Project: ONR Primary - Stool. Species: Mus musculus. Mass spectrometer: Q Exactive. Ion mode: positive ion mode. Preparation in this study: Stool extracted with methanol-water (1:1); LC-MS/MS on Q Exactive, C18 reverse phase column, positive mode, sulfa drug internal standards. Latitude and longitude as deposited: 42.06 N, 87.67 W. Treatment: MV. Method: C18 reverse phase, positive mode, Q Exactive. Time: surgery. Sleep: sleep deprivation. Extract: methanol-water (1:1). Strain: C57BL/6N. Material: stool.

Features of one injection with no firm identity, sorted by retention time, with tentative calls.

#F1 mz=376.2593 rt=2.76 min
strong: m/z 98.0600 [C5H8NO+] 121.1011 [C9H13+] 124.0757 [C7H10NO+] 150.0913 [C9H12NO+] 206.1539 [C13H20NO+]
medium: m/z 86.0602 [C4H8NO+] 93.0698 [C7H9+] 209.1287 [C11H17N2O2+] 235.1436 [C13H19N2O2+] 291.2066 [C17H27N2O2+] 376.2601 [C21H34N3O3+ (precursor)]
weak: m/z 79.0545 86.0964 122.1046 207.1573 284.7225 292.2064 332.9307
Identity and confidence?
Best ion formula, uncertain: C21H34N3O3+. This ion alone may not settle the call. (p = 0.78)

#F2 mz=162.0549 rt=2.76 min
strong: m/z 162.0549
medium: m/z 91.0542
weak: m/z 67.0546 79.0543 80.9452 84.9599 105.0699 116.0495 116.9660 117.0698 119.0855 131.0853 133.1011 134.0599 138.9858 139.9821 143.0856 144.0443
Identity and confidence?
C9H8NO2+; most likely C9H7NO2 as [M+H]+. No structure assigned.

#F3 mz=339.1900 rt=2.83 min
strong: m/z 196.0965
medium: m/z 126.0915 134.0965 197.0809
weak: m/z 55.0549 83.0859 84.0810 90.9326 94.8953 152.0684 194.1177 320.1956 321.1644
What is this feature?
Low-mass fragments fit 134.0965 C9H12N+, 126.0915 C7H12NO+, 84.0810 C5H10N+. Tentative formulas, best first: C17H27N2O5+, score 0.32. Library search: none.

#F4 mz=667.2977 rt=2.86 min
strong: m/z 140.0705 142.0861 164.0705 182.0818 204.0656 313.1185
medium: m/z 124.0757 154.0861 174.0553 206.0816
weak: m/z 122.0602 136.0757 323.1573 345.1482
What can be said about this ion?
Low-mass fragments fit 154.0861 C8H12NO2+, 142.0861 C7H12NO2+, 140.0705 C7H10NO2+, 136.0757 C8H10NO+, 124.0757 C7H10NO+, 122.0602 C7H8NO+. Tentative formulas, best first: C37H44N2NaO8+, score 0.17. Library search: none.

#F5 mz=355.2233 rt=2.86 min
strong: m/z 82.0653 [C5H8N+] 84.0809 [C5H10N+] 309.2168 [C17H29N2O3+] 355.2224 [C18H31N2O5+ (precursor)]
medium: m/z 98.0601 [C5H8NO+] 130.0863 [C6H12NO2+] 291.2063 [C17H27N2O2+]
weak: m/z 110.0600 208.1329 [C12H18NO2+] 210.1482 [C12H20NO2+] 226.1451 228.1596 [C12H22NO3+] 240.1595 274.1790 [C17H24NO2+] 292.2104 293.2198 310.2193 338.1229
Which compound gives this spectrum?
Best ion formula, uncertain: C18H31N2O5+. This ion alone may not settle the call. (p = 0.51)

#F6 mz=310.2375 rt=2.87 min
strong: m/z 310.2373 [C18H32NO3+ (precursor)]
weak: m/z 70.0655 [C4H8N+] 73.0456 81.0699 [C6H9+] 84.0808 [C5H10N+] 107.0495 [C7H7O+] 145.1014 [C11H13+] 151.0741 152.0562 194.0345 247.1674 265.0851
Identity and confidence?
Best ion formula, uncertain: C18H32NO3+. (p = 0.82)

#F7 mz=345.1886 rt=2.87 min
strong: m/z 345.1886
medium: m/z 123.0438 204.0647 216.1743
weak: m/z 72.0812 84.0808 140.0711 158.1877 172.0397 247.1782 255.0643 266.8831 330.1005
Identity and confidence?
Low-mass fragments fit 140.0711 C7H10NO2+, 123.0438 C7H7O2+, 84.0808 C5H10N+, 72.0812 C4H10N+. No formula scored well. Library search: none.

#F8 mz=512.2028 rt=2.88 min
strong: m/z 140.0708 [C7H10NO2+] 148.0761 [C9H10NO+] 287.1393 [C16H19N2O3+] 327.1339 [C18H19N2O4+] 353.1144 [C19H17N2O5+] 371.1246 [C19H19N2O6+]
medium: m/z 299.1395 [C17H19N2O3+] 311.1031 [C17H15N2O4+] 339.0991
weak: m/z 70.0659 [C4H8N+] 78.0397 86.0966 [C5H12N+] 152.8074
Best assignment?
Best ion formula, uncertain: C26H30N3O8+. (p = 0.75)

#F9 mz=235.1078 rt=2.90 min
strong: m/z 191.0814 [C10H11N2O2+] 217.0973 [C12H13N2O2+] 235.1077 [C12H15N2O3+ (precursor)]
medium: m/z 147.0916 [C9H11N2+] 189.1024 [C11H13N2O+]
weak: m/z 145.0761 161.1073 [C10H13N2+] 173.0707 [C10H9N2O+] 192.0850 202.0733 218.1007
Identity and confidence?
Tentatively 4-(2-hydroxyethyl)-6,7-dimethyl-1H-quinoxaline-2,3-dione, Cc1cc2[nH]c(=O)c(=O)n(CCO)c2cc1C (C12H14N2O3, [M+H]+). (p = 0.56).
Chance of each structure for C12H14N2O3 [M+H]+: 56% 4-(2-hydroxyethyl)-6,7-dimethyl-1H-quinoxaline-2,3-dione, Cc1cc2[nH]c(=O)c(=O)n(CCO)c2cc1C; 44% other

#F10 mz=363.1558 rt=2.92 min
strong: m/z 152.0705 [C8H10NO2+] 166.0863 [C9H12NO2+] 194.0810 [C10H12NO3+]
medium: m/z 275.1391 [C15H19N2O3+]
weak: m/z 63.8931 84.0810 116.0701 117.9127 122.0962 [C8H12N+] 124.0759 126.8290 136.0755 195.0844 272.1750 303.1336 [C16H19N2O4+] 317.1497 [C17H21N2O4+] 335.1610 [C17H23N2O5+] 345.1448 [C18H21N2O5+]
Which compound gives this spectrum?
Best ion formula, uncertain: C18H23N2O6+. (p = 0.50)

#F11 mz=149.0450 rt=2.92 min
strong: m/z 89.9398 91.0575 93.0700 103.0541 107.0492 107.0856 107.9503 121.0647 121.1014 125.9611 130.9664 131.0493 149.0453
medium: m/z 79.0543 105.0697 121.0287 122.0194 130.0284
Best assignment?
Low-mass fragments fit 103.0541 C8H7+, 79.0543 C6H7+. No formula scored well. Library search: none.

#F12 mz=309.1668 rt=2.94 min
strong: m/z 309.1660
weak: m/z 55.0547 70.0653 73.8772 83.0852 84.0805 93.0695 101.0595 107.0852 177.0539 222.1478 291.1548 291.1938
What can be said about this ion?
Low-mass fragments fit 107.0852 C8H11+, 101.0595 C5H9O2+, 93.0695 C7H9+, 84.0805 C5H10N+, 83.0852 C6H11+, 70.0653 C4H8N+, 55.0547 C4H7+. No formula scored well. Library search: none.

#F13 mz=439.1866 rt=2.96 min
strong: m/z 72.0810 [C4H10N+] 201.0543 [C12H9O3+] 256.0603 [C14H10NO4+] 323.0913 [C19H15O5+] 422.1600 [C24H24NO6+] 439.1851 [C24H27N2O6+ (precursor)]
medium: m/z 147.0440 [C9H7O2+] 204.1019 [C12H14NO2+] 291.0645 [C18H11O4+] 292.2008 298.1064 [C17H16NO4+]
weak: m/z 202.0572 265.0844 275.1742 [C16H23N2O2+] 294.2146 324.0945 394.1642 [C23H24NO5+] 423.1598
What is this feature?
C24H27N2O6+; most likely C24H26N2O6 as [M+H]+. No structure assigned. (p = 0.86)

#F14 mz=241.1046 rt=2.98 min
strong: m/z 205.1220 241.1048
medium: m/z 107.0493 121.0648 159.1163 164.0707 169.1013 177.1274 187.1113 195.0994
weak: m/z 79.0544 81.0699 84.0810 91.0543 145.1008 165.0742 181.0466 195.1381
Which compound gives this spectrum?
Precursor loses CH2O2 to 195.0994. Low-mass fragments fit 169.1013 C13H13+, 91.0543 C7H7+, 84.0810 C5H10N+, 81.0699 C6H9+, 79.0544 C6H7+. No formula scored well. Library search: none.

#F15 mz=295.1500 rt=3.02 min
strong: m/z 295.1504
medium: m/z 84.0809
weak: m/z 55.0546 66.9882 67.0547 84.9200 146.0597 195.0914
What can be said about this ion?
Low-mass fragments fit 84.0809 C5H10N+, 67.0547 C5H7+, 55.0546 C4H7+. No formula scored well. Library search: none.

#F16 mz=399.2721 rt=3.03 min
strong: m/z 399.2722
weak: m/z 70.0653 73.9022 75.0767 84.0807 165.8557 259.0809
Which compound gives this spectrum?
Low-mass fragments fit 84.0807 C5H10N+, 70.0653 C4H8N+. No formula scored well. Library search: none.

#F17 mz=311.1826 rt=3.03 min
strong: m/z 311.1817 [C15H28NaO5+ (precursor)]
medium: m/z 293.1718 [C15H26NaO4+]
weak: m/z 69.0701 70.0655 81.0701 [C6H9+] 84.0808 158.9407 263.1600 283.0955
Best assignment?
Best ion formula, uncertain: C15H28NaO5+. (p = 0.78)

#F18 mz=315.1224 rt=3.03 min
strong: m/z 107.0491 [C7H7O+] 149.0598 [C9H9O2+]
medium: m/z 123.0440 [C7H7O2+] 279.1010 [C18H15O3+] 297.1112 [C18H17O4+] 315.1230 [C18H19O5+ (precursor)]
weak: m/z 84.0810 105.0693 112.0759 121.0646 [C8H9O+] 133.0648 145.0650 [C10H9O+] 150.0638 161.0598 [C10H9O2+] 177.0543 251.1065 261.0895 280.1904
What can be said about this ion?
C18H19O5+; most likely C18H18O5 as [M+H]+. No structure assigned. Likely class: Furanoid lignans. (p = 0.98).
Chance of each structure for C18H18O5 [M+H]+: 23% 4-Hydroxyenterolactone, O=C1OCC(Cc2cccc(O)c2)C1Cc1ccc(O)c(O)c1; 20% 4'-Hydroxyenterolactone, O=C1OCC(Cc2ccc(O)c(O)c2)C1Cc1cccc(O)c1; 6% 5-Hydroxyenterolactone, O=C1OCC(Cc2cccc(O)c2)C1Cc1cc(O)cc(O)c1; 5% 2'-Hydroxyenterolactone, O=C1OCC(Cc2cccc(O)c2O)C1Cc1cccc(O)c1; 46% other

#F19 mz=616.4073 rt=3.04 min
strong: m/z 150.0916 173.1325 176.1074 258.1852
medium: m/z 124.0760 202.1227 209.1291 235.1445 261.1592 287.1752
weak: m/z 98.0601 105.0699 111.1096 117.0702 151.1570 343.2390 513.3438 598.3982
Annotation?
Low-mass fragments fit 173.1325 C13H17+, 150.0916 C9H12NO+, 124.0760 C7H10NO+, 117.0702 C9H9+, 98.0601 C5H8NO+. No formula scored well. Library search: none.

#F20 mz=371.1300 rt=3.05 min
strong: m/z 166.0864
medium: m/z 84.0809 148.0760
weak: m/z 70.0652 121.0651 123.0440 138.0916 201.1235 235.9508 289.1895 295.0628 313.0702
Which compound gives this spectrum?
Low-mass fragments fit 138.0916 C8H12NO+, 84.0809 C5H10N+, 70.0652 C4H8N+. Tentative formulas, best first: C12H23N2O11+, score 0.21. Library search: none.

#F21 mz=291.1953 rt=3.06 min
strong: m/z 109.0646 [C7H9O+] 135.0804 [C9H11O+] 166.0863 273.1842 [C18H25O2+] 291.1949 [C18H27O3+ (precursor)]
medium: m/z 79.0547 [C6H7+] 81.0704 [C6H9+] 93.0703 [C7H9+] 95.0859 [C7H11+] 105.0703 [C8H9+] 107.0860 [C8H11+] 119.0862 [C9H11+] 131.0860 [C10H11+] 145.1017 [C11H13+] 147.0813 [C10H11O+] 149.0965 [C10H13O+] 157.1018 [C12H13+] 217.1592 [C15H21O+]
Best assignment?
Composition C18H27O3+; not identified further. (p = 1.00)

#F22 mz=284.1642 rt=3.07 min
strong: m/z 121.0647 [C8H9O+]
medium: m/z 93.0698 [C7H9+] 105.0698 [C8H9+] 119.0856 [C9H11+] 121.1010 [C9H13+] 138.0913 [C8H12NO+] 147.0806 [C10H11O+] 284.1632 [C18H22NO2+ (precursor)]
weak: m/z 58.0655 70.0654 79.0541 84.0806 91.0543 [C7H7+] 93.0752 136.0757 238.1436 244.9171 265.1038
Identity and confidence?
A weak lead: FA 10:4 amide of tyramine, C18H21NO2, [M+H]+. (p = 0.51)

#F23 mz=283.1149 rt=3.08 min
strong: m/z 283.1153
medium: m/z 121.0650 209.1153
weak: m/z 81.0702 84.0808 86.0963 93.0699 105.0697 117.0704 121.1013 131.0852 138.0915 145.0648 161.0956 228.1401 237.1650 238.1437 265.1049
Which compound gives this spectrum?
Precursor loses H2O to 265.1049, C2H2O3 to 209.1153. Low-mass fragments fit 138.0915 C8H12NO+, 131.0852 C10H11+, 121.1013 C9H13+, 121.0650 C8H9O+, 117.0704 C9H9+, 105.0697 C8H9+, 93.0699 C7H9+, 86.0963 C5H12N+, 84.0808 C5H10N+, 81.0702 C6H9+. No formula scored well. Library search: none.

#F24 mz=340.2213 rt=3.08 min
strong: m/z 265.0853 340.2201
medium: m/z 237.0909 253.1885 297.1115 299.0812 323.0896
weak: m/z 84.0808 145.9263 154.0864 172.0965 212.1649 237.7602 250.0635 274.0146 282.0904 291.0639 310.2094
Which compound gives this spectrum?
Low-mass fragments fit 84.0808 C5H10N+. No formula scored well. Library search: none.

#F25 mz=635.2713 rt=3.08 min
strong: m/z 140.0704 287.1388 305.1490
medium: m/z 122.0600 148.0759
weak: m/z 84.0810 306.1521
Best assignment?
Best ion formula, uncertain: C31H41N2O12+. What was isolated is the M+2 isotope of that ion. (p = 0.72)
